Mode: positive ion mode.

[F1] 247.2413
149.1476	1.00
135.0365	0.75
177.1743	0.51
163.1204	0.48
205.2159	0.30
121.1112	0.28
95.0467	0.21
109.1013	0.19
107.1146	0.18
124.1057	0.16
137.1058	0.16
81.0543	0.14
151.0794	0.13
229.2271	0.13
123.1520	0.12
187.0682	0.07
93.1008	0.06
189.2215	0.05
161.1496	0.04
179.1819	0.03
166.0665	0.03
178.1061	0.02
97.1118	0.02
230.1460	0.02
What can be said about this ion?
Composition C18H31+; not identified further. This scan alone may not settle the call. Some main peaks are unassigned, so the spectrum may be mixed. Observed at 39.2 min.

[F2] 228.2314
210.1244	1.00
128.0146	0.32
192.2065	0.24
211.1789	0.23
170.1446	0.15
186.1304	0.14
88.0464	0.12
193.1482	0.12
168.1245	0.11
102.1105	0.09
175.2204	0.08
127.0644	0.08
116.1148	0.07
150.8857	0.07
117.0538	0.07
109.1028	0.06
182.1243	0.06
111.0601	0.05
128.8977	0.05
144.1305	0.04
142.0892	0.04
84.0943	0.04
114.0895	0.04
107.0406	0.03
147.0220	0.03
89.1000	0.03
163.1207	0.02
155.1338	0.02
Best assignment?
Best ion formula, uncertain: C14H30NO+. Some main peaks are unassigned, so the spectrum may be mixed. Observed at 39.3 min.

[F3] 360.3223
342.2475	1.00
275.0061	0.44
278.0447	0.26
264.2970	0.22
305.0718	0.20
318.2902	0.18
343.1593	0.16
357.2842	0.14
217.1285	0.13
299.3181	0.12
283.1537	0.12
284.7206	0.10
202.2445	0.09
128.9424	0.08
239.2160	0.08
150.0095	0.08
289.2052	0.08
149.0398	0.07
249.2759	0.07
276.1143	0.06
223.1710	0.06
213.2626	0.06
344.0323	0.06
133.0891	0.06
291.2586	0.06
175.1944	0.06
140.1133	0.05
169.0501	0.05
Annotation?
Composition C22H43NNaO+; not identified further. This ion alone may not settle the call. Observed at 39.3 min.

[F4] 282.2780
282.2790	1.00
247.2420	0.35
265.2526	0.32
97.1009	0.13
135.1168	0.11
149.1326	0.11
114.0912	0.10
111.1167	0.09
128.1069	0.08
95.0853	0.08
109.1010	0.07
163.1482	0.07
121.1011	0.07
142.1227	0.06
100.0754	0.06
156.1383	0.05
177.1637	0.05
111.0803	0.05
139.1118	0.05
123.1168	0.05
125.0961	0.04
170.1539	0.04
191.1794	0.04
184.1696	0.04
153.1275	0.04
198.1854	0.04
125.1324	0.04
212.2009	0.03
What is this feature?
Tentatively the lipid FA 18:1 amide (C18H35NO, [M+H]+). (p = 0.61). Observed at 39.3 min.
Peak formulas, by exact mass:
- 95.0853 C7H11+ (C11H25NO lost)
- 97.1009 C7H13+ (C11H23NO lost)
- 100.0754 C5H10NO+ (C13H26 lost)
- 109.1010 C8H13+ (C10H23NO lost)
- 111.0803 C7H11O+ (C11H25N lost)
- 111.1167 C8H15+ (C10H21NO lost)
- 114.0912 C6H12NO+ (C12H24 lost)
- 121.1011 C9H13+ (C9H23NO lost)
- 123.1168 C9H15+ (C9H21NO lost)
- 125.0961 C8H13O+ (C10H23N lost)
- 125.1324 C9H17+ (C9H19NO lost)
- 128.1069 C7H14NO+ (C11H22 lost)
- 135.1168 C10H15+ (C8H21NO lost)
- 139.1118 C9H15O+ (C9H21N lost)
- 142.1227 C8H16NO+ (C10H20 lost)
- 149.1326 C11H17+ (C7H19NO lost)
- 153.1275 C10H17O+ (C8H19N lost)
- 156.1383 C9H18NO+ (C9H18 lost)
- 170.1539 C10H20NO+ (C8H16 lost)
- 184.1696 C11H22NO+ (C7H14 lost)
- 198.1854 C12H24NO+ (C6H12 lost)
- 212.2009 C13H26NO+ (C5H10 lost)
- 247.2420 C18H31+ (H2O + NH3 lost)
- 265.2526 C18H33O+ (NH3 lost)
- 282.2790 precursor

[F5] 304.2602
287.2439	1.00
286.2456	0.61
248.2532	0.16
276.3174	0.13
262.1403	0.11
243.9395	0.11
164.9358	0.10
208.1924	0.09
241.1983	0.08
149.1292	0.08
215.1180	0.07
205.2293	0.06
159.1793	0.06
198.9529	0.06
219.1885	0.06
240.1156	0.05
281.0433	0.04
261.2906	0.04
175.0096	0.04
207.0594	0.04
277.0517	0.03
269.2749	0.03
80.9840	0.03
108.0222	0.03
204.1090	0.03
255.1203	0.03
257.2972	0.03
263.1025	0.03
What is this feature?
Composition C18H35NNaO+; not identified further. This ion alone may not settle the call. Some main peaks are unassigned, so the spectrum may be mixed. Observed at 39.6 min.

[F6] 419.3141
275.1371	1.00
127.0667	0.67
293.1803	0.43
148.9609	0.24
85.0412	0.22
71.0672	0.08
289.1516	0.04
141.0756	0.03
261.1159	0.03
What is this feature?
Best ion formula, uncertain: C26H43O4+. This scan alone may not settle the call. Some main peaks are unassigned, so the spectrum may be mixed. Observed at 39.6 min.

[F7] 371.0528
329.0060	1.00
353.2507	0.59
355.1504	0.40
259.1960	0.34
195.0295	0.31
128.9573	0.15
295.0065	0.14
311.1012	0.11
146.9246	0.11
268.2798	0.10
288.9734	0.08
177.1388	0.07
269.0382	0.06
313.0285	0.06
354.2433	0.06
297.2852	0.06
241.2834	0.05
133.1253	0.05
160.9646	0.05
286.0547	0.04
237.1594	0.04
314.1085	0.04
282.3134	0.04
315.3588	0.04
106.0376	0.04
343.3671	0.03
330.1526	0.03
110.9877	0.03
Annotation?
Reads as metal adduct ion. This scan alone may not settle the call. (p = 0.76). Observed at 39.6 min.

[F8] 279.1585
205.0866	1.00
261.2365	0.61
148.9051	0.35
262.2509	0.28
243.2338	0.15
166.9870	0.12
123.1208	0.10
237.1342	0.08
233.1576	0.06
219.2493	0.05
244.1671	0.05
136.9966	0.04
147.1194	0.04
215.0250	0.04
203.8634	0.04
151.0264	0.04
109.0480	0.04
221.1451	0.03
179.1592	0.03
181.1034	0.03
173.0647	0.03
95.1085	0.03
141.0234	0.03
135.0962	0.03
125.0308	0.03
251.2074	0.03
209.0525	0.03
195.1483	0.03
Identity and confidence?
Best ion formula, uncertain: C16H23O4+. Some main peaks are unassigned, so the spectrum may be mixed. Observed at 39.7 min.

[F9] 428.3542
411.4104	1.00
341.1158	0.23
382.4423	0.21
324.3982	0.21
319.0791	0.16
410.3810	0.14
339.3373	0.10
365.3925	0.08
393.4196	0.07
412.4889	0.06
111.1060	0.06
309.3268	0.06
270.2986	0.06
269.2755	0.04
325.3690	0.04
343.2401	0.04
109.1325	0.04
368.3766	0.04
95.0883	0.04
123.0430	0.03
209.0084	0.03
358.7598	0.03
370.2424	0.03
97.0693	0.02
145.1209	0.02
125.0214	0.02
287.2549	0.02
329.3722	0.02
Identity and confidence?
Composition C25H50NO2S+; not identified further. This scan alone may not settle the call. Some main peaks are unassigned, so the spectrum may be mixed. Observed at 39.7 min.

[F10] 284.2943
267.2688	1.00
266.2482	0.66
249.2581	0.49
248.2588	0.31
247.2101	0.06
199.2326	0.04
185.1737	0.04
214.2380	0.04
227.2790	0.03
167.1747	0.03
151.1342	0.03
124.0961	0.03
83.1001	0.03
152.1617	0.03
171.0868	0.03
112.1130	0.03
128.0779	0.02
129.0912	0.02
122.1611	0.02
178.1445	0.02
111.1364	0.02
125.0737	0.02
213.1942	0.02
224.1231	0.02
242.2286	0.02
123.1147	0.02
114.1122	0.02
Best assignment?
Best ion formula, uncertain: C18H38NO+. This scan alone may not settle the call. (p = 0.72). Observed at 39.8 min.
Peak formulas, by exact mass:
- 249.2581 C18H33+ (H2O + NH3 lost)
- 267.2688 C18H35O+ (NH3 lost)

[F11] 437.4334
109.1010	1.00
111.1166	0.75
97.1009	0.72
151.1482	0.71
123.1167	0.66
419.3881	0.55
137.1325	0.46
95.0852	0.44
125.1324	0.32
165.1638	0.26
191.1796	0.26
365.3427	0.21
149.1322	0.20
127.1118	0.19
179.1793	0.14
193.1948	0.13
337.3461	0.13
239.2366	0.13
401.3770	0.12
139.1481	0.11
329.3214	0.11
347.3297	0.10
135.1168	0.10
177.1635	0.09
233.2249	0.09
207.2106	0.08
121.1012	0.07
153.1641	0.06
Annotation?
Likely formula C29H56O2 ([M+H]+, ion C29H57O2+). (p = 0.85). Observed at 39.8 min.
Peak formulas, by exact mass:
- 95.0852 C7H11+
- 97.1009 C7H13+
- 109.1010 C8H13+
- 111.1166 C8H15+
- 121.1012 C9H13+
- 123.1167 C9H15+
- 125.1324 C9H17+
- 127.1118 C8H15O+
- 135.1168 C10H15+
- 137.1325 C10H17+
- 139.1481 C10H19+
- 149.1322 C11H17+
- 151.1482 C11H19+
- 153.1641 C11H21+
- 165.1638 C12H21+
- 177.1635 C13H21+
- 179.1793 C13H23+
- 191.1796 C14H23+
- 193.1948 C14H25+
- 207.2106 C15H27+
- 239.2366 C16H31O+ (C13H26O lost)
- 337.3461 C23H45O+ (C6H12O lost)
- 365.3427 C24H45O2+ (C5H12 lost)

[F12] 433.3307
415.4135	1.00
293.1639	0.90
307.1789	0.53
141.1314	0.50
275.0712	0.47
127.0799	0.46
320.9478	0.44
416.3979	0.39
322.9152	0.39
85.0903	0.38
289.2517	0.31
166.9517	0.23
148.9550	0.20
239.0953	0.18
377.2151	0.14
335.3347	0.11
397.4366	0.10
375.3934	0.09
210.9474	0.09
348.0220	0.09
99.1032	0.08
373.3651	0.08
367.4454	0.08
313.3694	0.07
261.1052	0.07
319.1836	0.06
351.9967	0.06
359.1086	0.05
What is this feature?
Best ion formula, uncertain: C27H45O4+. This scan alone may not settle the call. Some main peaks are unassigned, so the spectrum may be mixed. Observed at 39.8 min.

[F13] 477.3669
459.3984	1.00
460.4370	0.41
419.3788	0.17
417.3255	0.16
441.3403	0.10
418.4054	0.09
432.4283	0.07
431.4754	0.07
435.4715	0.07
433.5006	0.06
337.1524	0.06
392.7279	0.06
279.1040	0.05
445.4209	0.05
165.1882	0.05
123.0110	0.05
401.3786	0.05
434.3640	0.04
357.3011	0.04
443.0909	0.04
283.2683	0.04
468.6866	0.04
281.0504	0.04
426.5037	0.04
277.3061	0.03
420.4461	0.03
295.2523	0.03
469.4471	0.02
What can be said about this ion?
Best ion formula, uncertain: C28H49N2O4+. This scan alone may not settle the call. Observed at 39.9 min.

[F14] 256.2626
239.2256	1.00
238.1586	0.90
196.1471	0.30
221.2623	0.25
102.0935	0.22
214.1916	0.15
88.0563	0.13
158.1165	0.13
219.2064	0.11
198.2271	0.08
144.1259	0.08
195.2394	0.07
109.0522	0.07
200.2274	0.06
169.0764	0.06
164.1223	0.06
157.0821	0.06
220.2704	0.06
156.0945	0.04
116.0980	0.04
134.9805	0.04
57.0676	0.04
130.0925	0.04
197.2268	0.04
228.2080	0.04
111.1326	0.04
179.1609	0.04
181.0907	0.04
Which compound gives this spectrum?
Best ion formula, uncertain: C16H34NO+. Some main peaks are unassigned, so the spectrum may be mixed. Observed at 40.0 min.

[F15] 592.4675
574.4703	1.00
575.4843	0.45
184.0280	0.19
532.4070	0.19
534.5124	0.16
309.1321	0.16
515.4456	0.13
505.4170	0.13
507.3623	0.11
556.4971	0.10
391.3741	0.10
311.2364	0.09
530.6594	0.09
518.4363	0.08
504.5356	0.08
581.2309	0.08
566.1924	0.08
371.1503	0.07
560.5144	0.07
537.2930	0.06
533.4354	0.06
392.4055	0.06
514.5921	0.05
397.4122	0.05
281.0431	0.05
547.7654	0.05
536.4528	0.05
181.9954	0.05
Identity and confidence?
Composition C32H67NO6P+; not identified further. This scan alone may not settle the call. Observed at 40.0 min.

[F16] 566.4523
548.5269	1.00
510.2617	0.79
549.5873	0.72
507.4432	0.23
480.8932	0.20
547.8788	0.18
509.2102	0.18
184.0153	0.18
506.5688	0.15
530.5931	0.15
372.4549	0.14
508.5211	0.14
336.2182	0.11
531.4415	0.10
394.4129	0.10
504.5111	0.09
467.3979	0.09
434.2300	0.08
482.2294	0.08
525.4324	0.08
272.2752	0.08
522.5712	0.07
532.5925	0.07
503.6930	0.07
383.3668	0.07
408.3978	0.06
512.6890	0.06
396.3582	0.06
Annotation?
Composition C30H65NO6P+; not identified further. This scan alone may not settle the call. Some main peaks are unassigned, so the spectrum may be mixed. Observed at 40.1 min.

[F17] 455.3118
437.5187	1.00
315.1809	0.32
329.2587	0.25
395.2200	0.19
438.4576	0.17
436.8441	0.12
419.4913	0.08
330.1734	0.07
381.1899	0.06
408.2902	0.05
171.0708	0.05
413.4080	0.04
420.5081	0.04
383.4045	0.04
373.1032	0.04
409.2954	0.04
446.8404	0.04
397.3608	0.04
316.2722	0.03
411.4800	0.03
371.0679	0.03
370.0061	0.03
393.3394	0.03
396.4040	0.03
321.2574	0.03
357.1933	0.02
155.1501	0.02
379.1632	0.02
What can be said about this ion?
Best ion formula, uncertain: C27H44NaO4+. This scan alone may not settle the call. Observed at 40.2 min.

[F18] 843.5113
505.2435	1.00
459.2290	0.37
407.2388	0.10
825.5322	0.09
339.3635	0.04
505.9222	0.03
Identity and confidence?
Best ion formula, uncertain: C46H77NaO10P+. This scan alone may not settle the call. Observed at 40.2 min.

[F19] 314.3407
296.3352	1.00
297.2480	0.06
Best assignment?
Best ion formula, uncertain: C20H44NO+. Some main peaks are unassigned, so the spectrum may be mixed. Observed at 40.2 min.

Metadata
Source: Homo sapiens
Acquired on: LTQ Orbitrap Velos
Preparation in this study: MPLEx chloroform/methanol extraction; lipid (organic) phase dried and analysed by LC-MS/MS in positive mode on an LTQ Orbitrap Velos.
Material: Calu-3 2B4 cells
Method: lipidomics, positive mode
Time: 3 hours
Treatment: mock infection
Project: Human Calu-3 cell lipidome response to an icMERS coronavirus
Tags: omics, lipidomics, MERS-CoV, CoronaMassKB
